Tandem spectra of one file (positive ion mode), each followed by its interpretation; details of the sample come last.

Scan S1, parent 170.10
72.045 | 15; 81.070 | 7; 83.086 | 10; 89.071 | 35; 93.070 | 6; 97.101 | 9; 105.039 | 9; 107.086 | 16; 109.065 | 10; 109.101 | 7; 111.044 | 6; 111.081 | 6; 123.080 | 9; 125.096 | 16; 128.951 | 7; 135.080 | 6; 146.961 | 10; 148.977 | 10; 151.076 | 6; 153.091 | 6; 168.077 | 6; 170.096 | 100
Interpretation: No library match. No formula scored well. Small ions: 109.101 C8H13+, 107.086 C8H11+, 97.101 C7H13+, 93.070 C7H9+, 89.071 C3H9N2O+, 83.086 C6H11+, 81.070 C6H9+. Eluted at 615 s.

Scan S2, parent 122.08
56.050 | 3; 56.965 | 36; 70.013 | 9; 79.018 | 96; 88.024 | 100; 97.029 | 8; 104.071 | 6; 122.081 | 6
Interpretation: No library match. No formula scored well. Small ions: 104.071 C4H10NO2+. Eluted at 615 s.

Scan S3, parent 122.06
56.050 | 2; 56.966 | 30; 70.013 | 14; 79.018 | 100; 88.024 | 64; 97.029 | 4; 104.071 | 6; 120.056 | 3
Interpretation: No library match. No formula scored well. Small ions: 79.018 C5H3O+. Eluted at 610 s.

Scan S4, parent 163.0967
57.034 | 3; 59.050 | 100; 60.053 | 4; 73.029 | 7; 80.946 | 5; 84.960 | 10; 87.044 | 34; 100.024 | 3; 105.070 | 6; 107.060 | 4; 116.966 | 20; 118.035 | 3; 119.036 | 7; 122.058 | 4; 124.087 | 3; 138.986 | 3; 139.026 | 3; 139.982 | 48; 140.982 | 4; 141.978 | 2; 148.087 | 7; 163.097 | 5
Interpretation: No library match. No formula scored well. Small ions: 119.036 C5H3N4+, 87.044 C4H7O2+, 73.029 C3H5O2+, 59.050 C3H7O+. Eluted at 610 s.

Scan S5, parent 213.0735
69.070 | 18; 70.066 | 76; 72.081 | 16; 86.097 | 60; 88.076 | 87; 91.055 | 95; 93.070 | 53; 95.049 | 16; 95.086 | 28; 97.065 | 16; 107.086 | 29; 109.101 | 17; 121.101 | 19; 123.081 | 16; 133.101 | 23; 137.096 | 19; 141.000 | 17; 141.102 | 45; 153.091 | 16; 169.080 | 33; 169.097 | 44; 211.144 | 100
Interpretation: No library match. No formula scored well. Small ions: 97.065 C6H9O+, 70.066 C4H8N+, 69.070 C5H9+. Possible markers: 70.066 (proline immonium). Eluted at 615 s.

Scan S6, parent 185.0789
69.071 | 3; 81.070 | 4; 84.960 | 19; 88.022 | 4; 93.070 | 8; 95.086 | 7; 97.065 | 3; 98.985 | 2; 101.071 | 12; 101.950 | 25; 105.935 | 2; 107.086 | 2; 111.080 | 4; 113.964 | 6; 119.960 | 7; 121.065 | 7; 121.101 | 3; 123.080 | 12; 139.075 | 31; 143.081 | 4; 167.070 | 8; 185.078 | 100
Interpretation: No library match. No formula scored well. Small ions: 143.081 C6H11N2O2+, 121.065 C8H9O+, 107.086 C8H11+, 69.071 C5H9+. Eluted at 612 s.

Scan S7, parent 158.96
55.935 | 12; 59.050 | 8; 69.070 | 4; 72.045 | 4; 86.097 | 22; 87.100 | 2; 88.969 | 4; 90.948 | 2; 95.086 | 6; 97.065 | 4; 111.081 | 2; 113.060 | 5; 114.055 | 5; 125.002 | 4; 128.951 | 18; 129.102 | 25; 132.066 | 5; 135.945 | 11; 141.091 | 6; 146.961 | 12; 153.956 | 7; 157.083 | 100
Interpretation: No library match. No formula scored well. Eluted at 616 s.

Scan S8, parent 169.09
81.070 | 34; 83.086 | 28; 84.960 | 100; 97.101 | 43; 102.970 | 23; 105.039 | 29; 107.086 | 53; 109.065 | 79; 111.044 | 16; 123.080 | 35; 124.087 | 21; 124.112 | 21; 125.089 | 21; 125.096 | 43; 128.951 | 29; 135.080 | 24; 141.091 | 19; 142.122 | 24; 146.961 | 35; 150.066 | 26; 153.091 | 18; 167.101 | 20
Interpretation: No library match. No formula scored well. Small ions: 124.112 C8H14N+. Eluted at 607 s.

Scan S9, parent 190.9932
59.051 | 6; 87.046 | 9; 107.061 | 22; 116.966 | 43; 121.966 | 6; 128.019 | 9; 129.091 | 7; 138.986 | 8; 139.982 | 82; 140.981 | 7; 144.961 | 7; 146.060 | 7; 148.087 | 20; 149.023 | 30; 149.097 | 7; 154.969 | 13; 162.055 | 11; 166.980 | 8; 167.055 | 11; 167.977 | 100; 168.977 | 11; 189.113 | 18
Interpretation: Reads as inorganic or metal-containing ion. Eluted at 618 s.

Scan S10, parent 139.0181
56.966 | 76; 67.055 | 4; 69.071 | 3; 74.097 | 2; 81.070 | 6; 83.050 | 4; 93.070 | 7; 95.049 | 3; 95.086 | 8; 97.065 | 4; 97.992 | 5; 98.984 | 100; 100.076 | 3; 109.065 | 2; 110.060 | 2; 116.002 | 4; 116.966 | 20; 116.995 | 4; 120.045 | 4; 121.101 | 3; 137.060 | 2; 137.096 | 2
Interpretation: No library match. No formula scored well. Eluted at 615 s.

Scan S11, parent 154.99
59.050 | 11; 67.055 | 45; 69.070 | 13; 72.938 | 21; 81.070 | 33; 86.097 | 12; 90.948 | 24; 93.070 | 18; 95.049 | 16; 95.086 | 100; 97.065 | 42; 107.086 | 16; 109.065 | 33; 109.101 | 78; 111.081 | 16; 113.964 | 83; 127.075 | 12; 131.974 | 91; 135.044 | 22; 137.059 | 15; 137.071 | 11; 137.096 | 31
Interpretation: Likely iron adduct ion: FeC4H7N2O+. A better scan would help confirm this. Eluted at 611 s.

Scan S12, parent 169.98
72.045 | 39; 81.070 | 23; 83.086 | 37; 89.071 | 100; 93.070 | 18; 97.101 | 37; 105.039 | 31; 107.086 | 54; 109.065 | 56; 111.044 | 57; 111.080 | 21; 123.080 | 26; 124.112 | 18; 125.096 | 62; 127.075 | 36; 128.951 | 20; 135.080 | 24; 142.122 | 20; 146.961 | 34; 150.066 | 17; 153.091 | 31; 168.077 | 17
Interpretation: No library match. No formula scored well. Eluted at 610 s.

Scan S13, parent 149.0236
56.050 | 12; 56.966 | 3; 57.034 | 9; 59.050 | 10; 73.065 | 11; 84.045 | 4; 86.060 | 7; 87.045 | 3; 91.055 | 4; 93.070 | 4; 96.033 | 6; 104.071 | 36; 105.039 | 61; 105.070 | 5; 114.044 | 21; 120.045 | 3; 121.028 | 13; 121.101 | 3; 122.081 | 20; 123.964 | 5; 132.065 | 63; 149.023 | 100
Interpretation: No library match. No formula scored well. Small ions: 86.060 C4H8NO+, 84.045 C4H6NO+, 57.034 C3H5O+. Eluted at 608 s.

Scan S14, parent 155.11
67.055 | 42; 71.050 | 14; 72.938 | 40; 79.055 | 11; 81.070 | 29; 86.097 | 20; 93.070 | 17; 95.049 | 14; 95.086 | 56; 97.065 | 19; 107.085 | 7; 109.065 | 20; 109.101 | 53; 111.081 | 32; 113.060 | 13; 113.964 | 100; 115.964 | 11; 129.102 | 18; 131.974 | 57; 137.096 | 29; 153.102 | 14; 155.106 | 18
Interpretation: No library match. No formula scored well. Eluted at 618 s.

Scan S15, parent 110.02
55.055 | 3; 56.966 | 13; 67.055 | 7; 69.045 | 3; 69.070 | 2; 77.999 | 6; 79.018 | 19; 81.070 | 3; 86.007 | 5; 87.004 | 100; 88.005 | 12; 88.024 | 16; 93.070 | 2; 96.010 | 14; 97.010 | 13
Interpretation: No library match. No formula scored well. Eluted at 609 s.

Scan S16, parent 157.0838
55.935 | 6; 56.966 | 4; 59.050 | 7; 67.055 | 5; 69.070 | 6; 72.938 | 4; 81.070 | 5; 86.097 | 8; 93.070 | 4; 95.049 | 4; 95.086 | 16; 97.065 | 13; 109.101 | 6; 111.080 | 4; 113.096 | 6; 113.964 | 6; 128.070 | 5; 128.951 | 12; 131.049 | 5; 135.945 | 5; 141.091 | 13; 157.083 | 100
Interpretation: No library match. No formula scored well. Small ions: 59.050 C3H7O+. Eluted at 609 s.

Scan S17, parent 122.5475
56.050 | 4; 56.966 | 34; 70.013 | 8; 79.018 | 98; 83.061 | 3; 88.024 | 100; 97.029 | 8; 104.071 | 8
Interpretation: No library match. No formula scored well. Eluted at 610 s.

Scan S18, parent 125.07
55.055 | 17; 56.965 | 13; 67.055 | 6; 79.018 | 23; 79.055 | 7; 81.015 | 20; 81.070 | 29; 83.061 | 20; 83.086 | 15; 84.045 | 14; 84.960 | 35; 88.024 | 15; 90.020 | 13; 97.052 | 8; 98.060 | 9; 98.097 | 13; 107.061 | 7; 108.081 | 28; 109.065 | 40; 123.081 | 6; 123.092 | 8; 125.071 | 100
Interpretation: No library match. No formula scored well. Small ions: 107.061 C6H7N2+, 98.060 C5H8NO+, 84.045 C4H6NO+, 83.061 C4H7N2+, 81.070 C6H9+, 79.055 C6H7+, 79.018 C5H3O+, 67.055 C5H7+. Possible markers: 84.045 (glutamate or glutamine fragment). Eluted at 617 s.

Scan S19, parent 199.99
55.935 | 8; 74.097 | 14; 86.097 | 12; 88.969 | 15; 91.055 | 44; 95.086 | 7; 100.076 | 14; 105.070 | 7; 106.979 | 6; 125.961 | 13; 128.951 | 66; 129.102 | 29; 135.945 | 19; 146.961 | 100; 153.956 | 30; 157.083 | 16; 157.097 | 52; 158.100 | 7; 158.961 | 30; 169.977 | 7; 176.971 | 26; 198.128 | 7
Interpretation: Reads as inorganic or metal-containing ion. Eluted at 613 s.

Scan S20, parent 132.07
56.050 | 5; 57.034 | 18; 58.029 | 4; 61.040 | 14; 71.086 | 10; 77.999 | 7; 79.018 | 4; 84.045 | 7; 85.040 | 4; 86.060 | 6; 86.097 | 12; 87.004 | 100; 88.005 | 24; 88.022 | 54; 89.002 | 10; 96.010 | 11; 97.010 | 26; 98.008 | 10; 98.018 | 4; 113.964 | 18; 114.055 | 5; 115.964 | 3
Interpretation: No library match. No formula scored well. Small ions: 71.086 C5H11+. Eluted at 619 s.

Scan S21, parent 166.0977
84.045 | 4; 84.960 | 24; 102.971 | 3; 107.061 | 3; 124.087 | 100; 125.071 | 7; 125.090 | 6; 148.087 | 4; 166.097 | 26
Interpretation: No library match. No formula scored well. Small ions: 124.087 C6H10N3+. Eluted at 609 s.

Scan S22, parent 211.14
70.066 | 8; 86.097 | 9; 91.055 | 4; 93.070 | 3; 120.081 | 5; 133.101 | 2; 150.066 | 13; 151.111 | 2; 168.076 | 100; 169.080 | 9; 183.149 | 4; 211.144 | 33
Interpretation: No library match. No formula scored well. Eluted at 613 s.

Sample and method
Sample origin: Nostoc punctiforme
Mass spectrometer: Q Exactive
Study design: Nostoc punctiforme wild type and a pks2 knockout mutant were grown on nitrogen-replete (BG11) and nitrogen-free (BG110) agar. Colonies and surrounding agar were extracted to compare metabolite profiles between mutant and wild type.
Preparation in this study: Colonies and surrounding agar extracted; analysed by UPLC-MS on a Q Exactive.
Extract: colony and surrounding agar
Genotype: pks2 knockout
Medium: BG110 agar (no nitrogen)
Strain: ATCC 29133 (PCC 73102)
Study: Nostoc punctiforme ATCC 29133
MassIVE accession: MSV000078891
